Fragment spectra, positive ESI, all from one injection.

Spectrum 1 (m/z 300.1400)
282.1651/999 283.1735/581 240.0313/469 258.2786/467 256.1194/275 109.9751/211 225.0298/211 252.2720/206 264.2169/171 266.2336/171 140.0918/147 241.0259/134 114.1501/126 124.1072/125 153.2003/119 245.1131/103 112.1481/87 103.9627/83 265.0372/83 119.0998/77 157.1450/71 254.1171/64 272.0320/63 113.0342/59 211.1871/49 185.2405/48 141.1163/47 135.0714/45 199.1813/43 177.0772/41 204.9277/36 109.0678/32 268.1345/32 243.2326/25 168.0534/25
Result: No confident formula. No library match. Observed at 871 s.

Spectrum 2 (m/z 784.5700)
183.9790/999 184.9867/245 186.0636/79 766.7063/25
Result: A weak lead: PC 34:1, C42H82NO8P, [M+Na]+. What was isolated is the M+2 isotope of that ion. Observed at 1130 s.

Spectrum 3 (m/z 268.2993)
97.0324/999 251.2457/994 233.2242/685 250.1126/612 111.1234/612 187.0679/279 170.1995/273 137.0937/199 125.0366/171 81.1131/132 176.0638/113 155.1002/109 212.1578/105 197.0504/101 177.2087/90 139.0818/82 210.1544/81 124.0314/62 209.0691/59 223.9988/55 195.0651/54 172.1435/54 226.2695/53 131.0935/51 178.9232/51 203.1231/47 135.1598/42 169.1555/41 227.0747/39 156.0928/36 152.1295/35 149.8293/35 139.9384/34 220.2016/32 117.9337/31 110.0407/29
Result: Ion formula probably C18H38N+. Observed at 721 s.

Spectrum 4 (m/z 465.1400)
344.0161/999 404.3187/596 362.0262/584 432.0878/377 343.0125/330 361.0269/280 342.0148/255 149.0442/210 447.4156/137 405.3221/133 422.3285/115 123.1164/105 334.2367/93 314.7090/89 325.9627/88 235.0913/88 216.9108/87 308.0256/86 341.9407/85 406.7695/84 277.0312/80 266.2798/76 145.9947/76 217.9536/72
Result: By mass alone: 149.0442 C5H9O5+, 123.1164 C9H15+. No confident formula. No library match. Observed at 977 s.

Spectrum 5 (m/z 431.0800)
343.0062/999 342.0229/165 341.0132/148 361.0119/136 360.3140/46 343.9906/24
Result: Ranked ion formulas (unconfirmed): C22H15N4O4S+, score 0.32; C13H20KN4O10+, score 0.14; C16H16N4NaO9+, score 0.08. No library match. Observed at 976 s.

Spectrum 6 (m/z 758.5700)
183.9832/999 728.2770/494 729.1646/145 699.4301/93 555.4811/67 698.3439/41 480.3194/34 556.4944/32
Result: Ion formula probably C42H81NO8P+. This ion alone may not settle the call. Some main peaks are unassigned, so the spectrum may be mixed. Observed at 1122 s.

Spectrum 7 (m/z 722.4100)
722.4128/999[precursor] 532.2783/163 213.1251/57[C13H18NaO+] 533.2807/13
Result: Tentatively Antioxidant TH-1790, Cc1cc(C(C)(C)C)c(O)c(C)c1Cn1c(=O)n(Cc2c(C)cc(C(C)(C)C)c(O)c2C)c(=O)n(Cc2c(C)cc(C(C)(C)C)c(O)c2C)c1=O (C42H57N3O6, [M+Na]+). Likely class: Benzene and substituted derivatives. Observed at 628 s.
Possible structures for C42H57N3O6 [M+Na]+ (probability): Antioxidant TH-1790, Cc1cc(C(C)(C)C)c(O)c(C)c1Cn1c(=O)n(Cc2c(C)cc(C(C)(C)C)c(O)c2C)c(=O)n(Cc2c(C)cc(C(C)(C)C)c(O)c2C)c1=O 0.57 | CCc1cc(Cn2c(=O)n(Cc3cc(CC)c(O)c(C(C)(C)C)c3)c(=O)n(Cc3cc(CC)c(O)c(C(C)(C)C)c3)c2=O)cc(C(C)(C)C)c1O 0.04 | CC(C)c1cc(Cn2c(=O)n(Cc3cc(C(C)C)c(O)c(C(C)C)c3)c(=O)n(Cc3cc(C(C)C)c(O)c(C(C)C)c3)c2=O)cc(C(C)C)c1O 0.04 | other 0.35

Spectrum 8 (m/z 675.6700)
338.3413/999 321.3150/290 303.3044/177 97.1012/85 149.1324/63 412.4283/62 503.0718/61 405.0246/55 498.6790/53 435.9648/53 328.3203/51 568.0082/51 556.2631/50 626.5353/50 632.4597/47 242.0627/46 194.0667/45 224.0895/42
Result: Possibly a dimer of the ion at 338.3413. By mass alone: 149.1324 C11H17+, 97.1012 C7H13+. No confident formula. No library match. Observed at 826 s.

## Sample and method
Mass spectrometer: LTQ Velos ETD
Run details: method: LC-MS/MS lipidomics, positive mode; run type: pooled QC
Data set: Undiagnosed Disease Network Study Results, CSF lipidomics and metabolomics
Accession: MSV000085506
